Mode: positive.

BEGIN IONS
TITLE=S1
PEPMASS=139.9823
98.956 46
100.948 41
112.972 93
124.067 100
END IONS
Reads as inorganic or metal-containing ion. This scan alone may not settle the call. Confidence 0.78. Retention time: 659 s. Energy setting: 15.

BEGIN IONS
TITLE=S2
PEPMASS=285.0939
112.873 12
159.113 15
184.031 57
185.035 20
210.047 20
212.032 22
213.033 74 C13H9OS+ (C4H8O lost)
215.887 13
215.893 13
217.880 23
226.182 14
229.106 17 C15H17S+ (C2O2 lost)
237.034 16 C15H9OS+ (C2H8O lost)
241.067 100 C15H13OS+ (C2H4O lost)
253.105 13
267.082 18 C17H15OS+ (H2O lost)
268.146 16
285.098 20
END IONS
Best ion formula, uncertain: C17H17O2S+. Confidence 0.58. Retention time: 660 s. Energy setting: 15.

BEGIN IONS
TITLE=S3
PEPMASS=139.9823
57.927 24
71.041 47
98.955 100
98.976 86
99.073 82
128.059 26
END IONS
Reads as inorganic or metal-containing ion. This scan alone may not settle the call. Confidence 0.78. Retention time: 660 s. Energy setting: 15.

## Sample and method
MS platform: Waters SYNAPT G2-S
